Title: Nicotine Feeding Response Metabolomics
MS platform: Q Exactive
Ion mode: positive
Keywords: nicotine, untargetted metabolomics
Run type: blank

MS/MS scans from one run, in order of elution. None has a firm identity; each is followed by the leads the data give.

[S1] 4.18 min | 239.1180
60.0813=0.05,90.9767=0.07,91.8912=0.05,97.0648=0.05 <C6H9O+>,100.1120=0.08,109.0650=0.04 <C7H9O+>
118.0652=0.07 <C8H8N+>,123.0807=0.05 <C8H11O+>,137.0602=0.06,146.0605=0.25 <C9H8NO+ (C6H7N lost)>,147.0685=0.22 <C9H9NO+•>,165.0889=0.09
179.1071=0.05,196.0975=0.04,198.0920=0.08 <C13H12NO+ (C2H3N lost)>,211.1229=0.07 <C14H15N2+ (CO lost)>,224.0950=0.04 <C14H12N2O+•>,239.1178=1.00 <C15H15N2O+ (precursor)>
Result: Ion formula probably C15H15N2O+. This scan alone may not settle the call.

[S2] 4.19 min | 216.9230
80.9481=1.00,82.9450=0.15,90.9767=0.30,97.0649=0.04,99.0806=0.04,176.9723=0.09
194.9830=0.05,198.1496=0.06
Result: Probably not a sample metabolite as such: salt cluster ion, C2O2ClF3Na3+.

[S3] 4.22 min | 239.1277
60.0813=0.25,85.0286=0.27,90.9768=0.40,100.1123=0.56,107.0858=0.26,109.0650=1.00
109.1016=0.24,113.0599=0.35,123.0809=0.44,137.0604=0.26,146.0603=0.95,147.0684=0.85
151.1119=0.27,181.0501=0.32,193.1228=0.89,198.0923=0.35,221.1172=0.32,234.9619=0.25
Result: Neutral losses: H2O to 221.1172, CH2O2 to 193.1228, C5H8O4 to 107.0858. Low-mass fragments fit 151.1119 C10H15O+, 137.0604 C8H9O2+, 123.0809 C8H11O+, 113.0599 C6H9O2+, 109.1016 C8H13+, 109.0650 C7H9O+, 107.0858 C8H11+, 100.1123 C6H14N+, 85.0286 C4H5O2+, 60.0813 C3H10N+. Often a marker: 85.0286 (the acylcarnitine marker); isomers are possible. No formula scored well. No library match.

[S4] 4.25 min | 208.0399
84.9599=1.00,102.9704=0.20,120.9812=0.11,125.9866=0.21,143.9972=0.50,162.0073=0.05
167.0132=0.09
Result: Probably not a sample metabolite as such: calcium adduct ion, CaC7H10N3O2+.

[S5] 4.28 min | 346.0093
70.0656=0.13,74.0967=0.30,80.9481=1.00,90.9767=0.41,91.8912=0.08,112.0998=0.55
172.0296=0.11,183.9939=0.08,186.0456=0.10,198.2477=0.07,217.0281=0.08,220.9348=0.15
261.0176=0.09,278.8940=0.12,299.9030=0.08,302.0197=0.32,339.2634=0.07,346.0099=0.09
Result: Neutral losses: CO2 to 302.0197. Low-mass fragments fit 74.0967 C4H12N+, 70.0656 C4H8N+. No formula scored well. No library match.

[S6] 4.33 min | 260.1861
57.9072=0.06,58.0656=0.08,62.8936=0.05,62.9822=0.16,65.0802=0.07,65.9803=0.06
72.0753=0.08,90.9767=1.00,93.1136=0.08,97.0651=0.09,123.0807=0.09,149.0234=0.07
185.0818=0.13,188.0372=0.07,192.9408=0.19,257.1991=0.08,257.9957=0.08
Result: Ion formula probably C13H26NO4+. This scan alone may not settle the call. Some main peaks are unassigned, so the spectrum may be mixed.

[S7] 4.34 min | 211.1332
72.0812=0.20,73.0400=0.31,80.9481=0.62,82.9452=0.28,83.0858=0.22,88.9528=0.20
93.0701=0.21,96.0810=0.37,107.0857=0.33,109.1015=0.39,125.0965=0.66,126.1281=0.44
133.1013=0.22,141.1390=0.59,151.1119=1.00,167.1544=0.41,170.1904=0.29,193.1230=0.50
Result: Neutral losses: H2O to 193.1230, C2H4O2 to 151.1119. Low-mass fragments fit 151.1119 C10H15O+, 141.1390 C8H17N2+, 133.1013 C10H13+, 125.0965 C8H13O+, 109.1015 C8H13+, 107.0857 C8H11+, 93.0701 C7H9+, 83.0858 C6H11+, 72.0812 C4H10N+. No formula scored well. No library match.

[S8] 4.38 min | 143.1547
62.9295=0.06,72.0811=0.23 <C4H10N+ (C4H9N lost)>,79.0181=0.07,84.9599=0.45,85.0762=0.09 <C4H9N2+ (C4H10 lost)>,86.0965=0.04
88.0233=0.05,98.0967=0.03,100.1122=0.76 <C6H14N+ (C2H5N lost)>,101.1157=0.05,102.9704=0.10,103.9558=0.07
113.1075=0.03,114.1154=1.00,115.1187=0.06,120.9811=0.04,121.9664=0.48,143.1547=0.17 <C8H19N2+ (precursor)>
Result: Ion C8H19N2+, likely [M+H]+ of C8H18N2; structure open.
